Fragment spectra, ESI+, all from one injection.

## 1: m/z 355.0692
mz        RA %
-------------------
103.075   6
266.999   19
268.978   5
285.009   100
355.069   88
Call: Likely siloxane background ion. Estimated probability 0.95. Retention time: 19.2 min.

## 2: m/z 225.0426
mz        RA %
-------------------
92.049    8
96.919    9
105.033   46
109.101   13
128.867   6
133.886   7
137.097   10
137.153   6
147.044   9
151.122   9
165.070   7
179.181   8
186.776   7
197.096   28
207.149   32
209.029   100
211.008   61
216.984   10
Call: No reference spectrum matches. No formula scored well. Fragments with one fitting formula: 92.049 C6H6N+. Retention time: 19.3 min.

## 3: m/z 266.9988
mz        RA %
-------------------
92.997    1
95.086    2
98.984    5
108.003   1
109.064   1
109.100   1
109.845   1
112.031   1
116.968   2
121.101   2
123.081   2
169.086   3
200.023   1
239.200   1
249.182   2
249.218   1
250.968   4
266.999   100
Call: Likely inorganic or metal-containing ion. This scan alone may not settle the call. Estimated probability 0.78. Retention time: 19.4 min.

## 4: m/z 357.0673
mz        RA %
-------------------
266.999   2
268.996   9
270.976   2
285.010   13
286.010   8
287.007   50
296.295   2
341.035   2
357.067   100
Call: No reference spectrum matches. Formula candidates: C13H17N4O4S2+, score 0.13. Retention time: 19.9 min.

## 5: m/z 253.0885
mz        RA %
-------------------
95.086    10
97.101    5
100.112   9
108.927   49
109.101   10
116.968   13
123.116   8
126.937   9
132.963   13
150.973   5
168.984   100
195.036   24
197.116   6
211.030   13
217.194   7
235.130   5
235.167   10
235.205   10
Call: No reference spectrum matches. No formula scored well. Fragments with one fitting formula: 123.116 C9H15+, 109.101 C8H13+, 95.086 C7H11+. Retention time: 20.1 min.

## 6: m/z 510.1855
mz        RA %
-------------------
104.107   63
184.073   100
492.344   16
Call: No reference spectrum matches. Formula candidates: C26H28N3O8+, score 0.13. Fragments with one fitting formula: 104.107 C5H14NO+. Often a marker: 104.107 (choline); isomers are possible. Retention time: 20.2 min.

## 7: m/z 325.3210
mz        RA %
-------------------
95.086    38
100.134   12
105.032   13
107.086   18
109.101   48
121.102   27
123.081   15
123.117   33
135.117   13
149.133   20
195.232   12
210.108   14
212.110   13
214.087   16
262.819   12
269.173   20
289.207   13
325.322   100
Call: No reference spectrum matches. Formula candidates: C20H41N2O+, score 0.49. Fragments with one fitting formula: 123.117 C9H15+, 121.102 C9H13+, 109.101 C8H13+, 107.086 C8H11+, 95.086 C7H11+. Retention time: 20.2 min.

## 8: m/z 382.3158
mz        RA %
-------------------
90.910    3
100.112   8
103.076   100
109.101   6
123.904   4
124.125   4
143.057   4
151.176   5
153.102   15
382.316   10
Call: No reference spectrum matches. No formula scored well. Fragments with one fitting formula: 153.102 C8H13N2O+, 109.101 C8H13+, 103.076 C5H11O2+, 100.112 C6H14N+. Retention time: 20.2 min.

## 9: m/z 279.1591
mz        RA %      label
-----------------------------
95.085    18        C7H11+
107.085   6         C8H11+
109.102   11        C8H13+
121.102   7         C9H13+
123.081   9         C8H11O+
123.117   11        C9H15+
125.059   10        C7H9O2+
135.118   8
137.097   8         C9H13O+
149.023   100       C8H5O3+
149.133   7         C11H17+
159.118   7
173.134   7
261.133   6
261.221   25
Call: Ion C16H23O4+, likely [M+H]+ of C16H22O4; structure open. Likely class: Benzene and substituted derivatives. Estimated probability 0.95. Retention time: 20.4 min.
Chance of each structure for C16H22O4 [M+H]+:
  0.30 Dibutyl phthalate, CCCCOC(=O)c1ccccc1C(=O)OCCCC
  0.10 Diisobutyl phthalate, CC(C)COC(=O)c1ccccc1C(=O)OCC(C)C
  0.04 MEHP, CCCCC(CC)COC(=O)c1ccccc1C(=O)O
  0.56 not listed

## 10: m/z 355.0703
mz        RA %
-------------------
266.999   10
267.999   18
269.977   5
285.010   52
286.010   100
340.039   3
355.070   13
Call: Likely siloxane background ion. This scan alone may not settle the call. Estimated probability 0.93. Retention time: 20.5 min.

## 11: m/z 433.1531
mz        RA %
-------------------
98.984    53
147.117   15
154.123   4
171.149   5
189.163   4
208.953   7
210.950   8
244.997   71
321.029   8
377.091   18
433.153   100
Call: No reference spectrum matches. No formula scored well. Precursor loses C4H8 to 377.091. Fragments with one fitting formula: 171.149 C9H19N2O+, 154.123 C9H16NO+, 147.117 C11H15+. Retention time: 20.7 min.

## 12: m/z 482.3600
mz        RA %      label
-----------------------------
104.107   100       C5H14NO+
125.000   3
167.979   4
184.073   19        C5H15NO4P+
421.209   9
482.359   38        precursor
Call: Probably LPC O-16:0, C24H52NO6P, as [M+H]+. Estimated probability 0.77. Retention time: 20.9 min.

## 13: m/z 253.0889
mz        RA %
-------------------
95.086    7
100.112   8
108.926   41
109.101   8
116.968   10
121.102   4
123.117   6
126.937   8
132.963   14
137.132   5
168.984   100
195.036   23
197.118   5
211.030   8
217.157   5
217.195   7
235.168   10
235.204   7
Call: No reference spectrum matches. No formula scored well. Fragments with one fitting formula: 123.117 C9H15+, 109.101 C8H13+, 95.086 C7H11+. Retention time: 21.2 min.

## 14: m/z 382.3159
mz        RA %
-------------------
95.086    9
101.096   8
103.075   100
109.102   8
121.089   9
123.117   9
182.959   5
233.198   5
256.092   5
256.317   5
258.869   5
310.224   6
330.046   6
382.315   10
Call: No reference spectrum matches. No formula scored well. Fragments with one fitting formula: 123.117 C9H15+, 109.102 C8H13+, 103.075 C5H11O2+, 101.096 C6H13O+, 95.086 C7H11+. Retention time: 22.5 min.

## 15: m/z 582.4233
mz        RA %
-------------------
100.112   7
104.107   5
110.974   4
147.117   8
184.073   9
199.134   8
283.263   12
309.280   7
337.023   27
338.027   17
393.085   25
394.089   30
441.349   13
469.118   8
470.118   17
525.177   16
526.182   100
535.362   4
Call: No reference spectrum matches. No formula scored well. Fragments with one fitting formula: 147.117 C11H15+, 104.107 C5H14NO+, 100.112 C6H14N+. Retention time: 22.7 min.

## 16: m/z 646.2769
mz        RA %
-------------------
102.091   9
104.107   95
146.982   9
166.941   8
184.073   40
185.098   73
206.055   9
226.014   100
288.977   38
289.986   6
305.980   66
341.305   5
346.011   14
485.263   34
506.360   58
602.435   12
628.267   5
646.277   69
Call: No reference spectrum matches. Formula candidates: C28H50NNaO10PS+, score 0.14. Fragments with one fitting formula: 104.107 C5H14NO+, 102.091 C5H12NO+. Often a marker: 104.107 (choline); isomers are possible. Retention time: 22.8 min.

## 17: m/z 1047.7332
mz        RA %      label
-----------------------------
104.107   64        C5H14NO+
184.073   89        C5H15NO4P+
258.110   3
506.360   18        C26H53NO6P+
524.371   100
Call: Ion formula C52H109N2O14P2+; adduct and structure open. Likely class: Glycerophospholipids. Estimated probability 0.99. Retention time: 22.9 min.

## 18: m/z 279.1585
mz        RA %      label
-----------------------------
95.085    19        C7H11+
109.101   24        C8H13+
121.102   8         C9H13+
123.116   10        C9H15+
135.116   11        C10H15+
149.023   100       C8H5O3+
149.131   6
161.133   8         C12H17+
201.046   21
219.057   11
243.208   7
261.220   19
Call: Ion C16H23O4+, likely [M+H]+ of C16H22O4; structure open. Likely class: Benzene and substituted derivatives. Estimated probability 0.99. Retention time: 22.9 min.
Chance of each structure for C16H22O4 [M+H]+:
  0.30 Dibutyl phthalate, CCCCOC(=O)c1ccccc1C(=O)OCCCC
  0.07 Diisobutyl phthalate, CC(C)COC(=O)c1ccccc1C(=O)OCC(C)C
  0.63 not listed

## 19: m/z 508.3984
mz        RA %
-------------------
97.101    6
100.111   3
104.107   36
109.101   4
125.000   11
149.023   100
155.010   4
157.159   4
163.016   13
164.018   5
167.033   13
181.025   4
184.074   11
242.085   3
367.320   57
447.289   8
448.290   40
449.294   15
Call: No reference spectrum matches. No formula scored well. Fragments with one fitting formula: 104.107 C5H14NO+, 97.101 C7H13+. Often a marker: 104.107 (choline); isomers are possible. Retention time: 23.4 min.

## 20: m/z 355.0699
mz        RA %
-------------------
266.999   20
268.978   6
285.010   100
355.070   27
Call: Likely siloxane background ion. Estimated probability 0.95. Retention time: 23.6 min.

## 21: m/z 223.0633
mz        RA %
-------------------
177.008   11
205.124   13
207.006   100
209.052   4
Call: Likely siloxane background ion. This scan alone may not settle the call. Estimated probability 0.93. Retention time: 23.9 min.

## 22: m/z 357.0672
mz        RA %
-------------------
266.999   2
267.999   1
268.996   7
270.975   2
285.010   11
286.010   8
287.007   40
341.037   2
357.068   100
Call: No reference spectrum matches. Formula candidates: C13H17N4O4S2+, score 0.14. Retention time: 23.9 min.

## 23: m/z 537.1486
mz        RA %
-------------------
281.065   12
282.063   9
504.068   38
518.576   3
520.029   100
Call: Likely siloxane background ion. This scan alone may not settle the call. Estimated probability 0.93. Retention time: 24.1 min.

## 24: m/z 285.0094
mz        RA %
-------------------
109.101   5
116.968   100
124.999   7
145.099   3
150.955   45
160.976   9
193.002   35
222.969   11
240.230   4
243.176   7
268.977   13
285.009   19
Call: Likely inorganic or metal-containing ion. Estimated probability 0.80. Retention time: 24.1 min.

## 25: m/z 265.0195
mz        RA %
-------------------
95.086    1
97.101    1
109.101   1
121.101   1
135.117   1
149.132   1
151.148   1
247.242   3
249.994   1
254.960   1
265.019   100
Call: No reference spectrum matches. No formula scored well. Retention time: 24.1 min.

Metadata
Species: Mus musculus
MS platform: LTQ Orbitrap Velos Pro
Study design: Lipidomics of mouse lung after infection with wild-type or mutant H7N9 influenza virus, compared with mock inoculation. Lungs were collected at 1, 2, 4 and 7 days after infection with about 5 biological replicates per group.
Time: 7 days
Method: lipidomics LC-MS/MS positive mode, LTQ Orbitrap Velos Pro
Treatment: mock inoculation (PBS)
Material: lung
Study: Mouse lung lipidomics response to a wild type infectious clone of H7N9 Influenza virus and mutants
